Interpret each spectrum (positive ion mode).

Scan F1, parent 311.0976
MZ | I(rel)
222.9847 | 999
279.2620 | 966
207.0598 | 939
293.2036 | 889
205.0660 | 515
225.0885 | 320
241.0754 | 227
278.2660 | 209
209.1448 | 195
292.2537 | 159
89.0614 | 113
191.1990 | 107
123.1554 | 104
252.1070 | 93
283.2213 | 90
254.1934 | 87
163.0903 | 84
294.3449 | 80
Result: Reads as siloxane background ion. This scan alone may not settle the call. Observed at 8.3 min.

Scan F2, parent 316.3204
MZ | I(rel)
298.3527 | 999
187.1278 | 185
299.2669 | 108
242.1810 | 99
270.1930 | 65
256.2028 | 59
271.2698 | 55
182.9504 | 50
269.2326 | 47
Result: Best ion formula, uncertain: C19H42NO2+. Much of the strong signal is not assigned to this ion. Observed at 8.0 min.

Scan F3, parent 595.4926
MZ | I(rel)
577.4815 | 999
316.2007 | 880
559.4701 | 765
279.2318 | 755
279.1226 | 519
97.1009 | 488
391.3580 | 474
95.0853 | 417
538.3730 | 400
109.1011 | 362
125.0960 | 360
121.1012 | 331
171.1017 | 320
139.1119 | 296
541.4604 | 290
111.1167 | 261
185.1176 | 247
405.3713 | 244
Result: Best ion formula, uncertain: C36H67O6+. This ion alone may not settle the call. Observed at 8.3 min.
Annotated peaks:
95.0853 C7H11+
97.1009 C7H13+
109.1011 C8H13+
111.1167 C8H15+
121.1012 C9H13+
125.0960 C8H13O+
139.1119 C9H15O+
171.1017 C9H15O3+
185.1176 C10H17O3+
279.2318 C18H31O2+
391.3580 C26H47O2+
405.3713 C27H49O2+ loss of C9H18O4
541.4604 C36H61O3+ loss of 3 H2O
559.4701 C36H63O4+ loss of 2 H2O
577.4815 C36H65O5+ loss of H2O

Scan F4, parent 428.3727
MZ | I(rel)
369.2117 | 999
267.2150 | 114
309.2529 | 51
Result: Best ion formula, uncertain: C25H50NO4+. Much of the strong signal is not assigned to this ion. Observed at 8.6 min.

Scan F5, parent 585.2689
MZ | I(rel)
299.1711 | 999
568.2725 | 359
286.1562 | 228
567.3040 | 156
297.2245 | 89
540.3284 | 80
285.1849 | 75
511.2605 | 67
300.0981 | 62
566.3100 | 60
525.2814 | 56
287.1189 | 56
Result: Best ion formula, uncertain: C33H37N4O6+. This scan alone may not settle the call. Observed at 2.3 min.
Annotated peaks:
285.1849 C19H25O2+
286.1562 C18H22O3+•
287.1189 C19H15N2O+
299.1711 C13H23N4O4+
300.0981 C15H14N3O4+
511.2605 C32H35N2O4+ loss of CH2N2O2

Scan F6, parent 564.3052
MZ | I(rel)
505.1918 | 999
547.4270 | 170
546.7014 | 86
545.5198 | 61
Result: The ion is C28H48NNaO7P+. This scan alone may not settle the call. Much of the strong signal is not assigned to this ion. Observed at 6.0 min.

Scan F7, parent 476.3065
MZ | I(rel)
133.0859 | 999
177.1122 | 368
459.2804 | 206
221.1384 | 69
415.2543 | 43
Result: Likely decaethylene glycol, OCCOCCOCCOCCOCCOCCOCCOCCOCCOCCO (C20H42O11, [M+NH4]+). Likely class: Organooxygen compounds. Observed at 2.4 min.
Annotated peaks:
133.0859 C6H13O3+ from *CCOCCOCCO
177.1122 C8H17O4+ from *CCOCCOCCOCCO
221.1384 C10H21O5+ from *CCOCCOCCOCCOCCO
415.2543 C18H39O10+ from *OCCOCCOCCOCCOCCOCCOCCOCCOCCO
459.2804 C20H43O11+ loss of NH3
Chance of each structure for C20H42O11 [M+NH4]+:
0.87 decaethylene glycol, OCCOCCOCCOCCOCCOCCOCCOCCOCCOCCO
0.13 other

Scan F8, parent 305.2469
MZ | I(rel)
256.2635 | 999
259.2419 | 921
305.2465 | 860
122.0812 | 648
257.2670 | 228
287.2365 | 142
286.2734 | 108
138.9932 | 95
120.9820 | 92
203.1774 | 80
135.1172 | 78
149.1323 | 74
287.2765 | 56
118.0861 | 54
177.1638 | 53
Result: C20H33O2+; most likely C20H32O2 as [M+H]+. No structure assigned. Observed at 8.9 min.

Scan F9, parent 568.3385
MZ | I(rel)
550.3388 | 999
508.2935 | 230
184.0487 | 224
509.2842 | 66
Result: The ion is C30H51NO7P+. This scan alone may not settle the call. Much of the strong signal is not assigned to this ion. Observed at 6.6 min.

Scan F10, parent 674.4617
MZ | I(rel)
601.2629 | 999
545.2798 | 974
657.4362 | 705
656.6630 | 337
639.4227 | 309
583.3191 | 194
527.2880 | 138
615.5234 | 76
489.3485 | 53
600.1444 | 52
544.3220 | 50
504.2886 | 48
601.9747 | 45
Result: Best ion formula, uncertain: C39H64NO8+. Much of the strong signal is not assigned to this ion. Observed at 8.1 min.

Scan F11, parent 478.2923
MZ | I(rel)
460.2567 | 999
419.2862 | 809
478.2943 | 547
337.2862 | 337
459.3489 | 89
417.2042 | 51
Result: The ion is C23H45NO7P+. Likely class: Glycerophospholipids. This scan alone may not settle the call. Observed at 7.1 min.
Annotated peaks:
337.2862 C18H42O3P+ loss of C5H3NO4
460.2567 C23H41O7P+•
478.2943 C23H45NO7P+ precursor

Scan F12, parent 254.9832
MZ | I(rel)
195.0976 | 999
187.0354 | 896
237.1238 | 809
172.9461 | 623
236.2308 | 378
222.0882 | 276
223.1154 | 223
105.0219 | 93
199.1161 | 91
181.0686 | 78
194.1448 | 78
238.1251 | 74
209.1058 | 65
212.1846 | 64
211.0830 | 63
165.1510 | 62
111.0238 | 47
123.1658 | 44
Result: Reads as salt cluster ion (C5H7O6Na4+). This scan alone may not settle the call. Observed at 2.7 min.

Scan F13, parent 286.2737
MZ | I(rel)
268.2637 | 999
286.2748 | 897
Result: C17H36NO2+; most likely C17H35NO2 as [M+H]+. No structure assigned. Observed at 8.8 min.
Annotated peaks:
268.2637 C17H34NO+ loss of H2O
286.2748 C17H36NO2+ precursor

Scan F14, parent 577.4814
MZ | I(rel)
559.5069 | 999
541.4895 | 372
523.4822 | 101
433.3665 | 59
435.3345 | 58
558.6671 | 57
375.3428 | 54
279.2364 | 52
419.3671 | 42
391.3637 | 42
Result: Best ion formula, uncertain: C36H65O5+. This scan alone may not settle the call. Much of the strong signal is not assigned to this ion. Observed at 8.4 min.

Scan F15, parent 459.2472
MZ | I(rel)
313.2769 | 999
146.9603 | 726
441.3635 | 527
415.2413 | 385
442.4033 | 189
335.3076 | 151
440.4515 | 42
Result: Best ion formula, uncertain: C21H41NaO7P+. Much of the strong signal is not assigned to this ion. Observed at 7.5 min.

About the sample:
Organism or sample type: Homo sapiens
Study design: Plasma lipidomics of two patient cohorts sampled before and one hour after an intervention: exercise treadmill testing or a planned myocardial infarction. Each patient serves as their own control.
Sample metadata: method: LC-MS positive mode, Orbitrap Velos, CSH column; extract: modified Folch chloroform/methanol; material: plasma
Title: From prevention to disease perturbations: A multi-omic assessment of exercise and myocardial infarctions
